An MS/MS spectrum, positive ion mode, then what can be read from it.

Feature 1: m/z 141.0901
113.0952 ... 13 "C7H13O+ (loss of CO)"
114.0982 ... 6
115.0516 ... 14
123.0415 ... 4
123.0793 ... 100 "C8H11O+ (loss of H2O)"
124.0832 ... 4
127.0905 ... 3
141.0898 ... 74 "C8H13O2+ precursor"
What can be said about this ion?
C8H13O2+; most likely C8H12O2 as [M+H]+. No structure assigned. Retention time: 4.9 min. Energy setting: 9.

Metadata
Sample origin: Homo sapiens
MS platform: Agilent 6550 QTOF
Method: RPLC positive mode
Material: follicular fluid
This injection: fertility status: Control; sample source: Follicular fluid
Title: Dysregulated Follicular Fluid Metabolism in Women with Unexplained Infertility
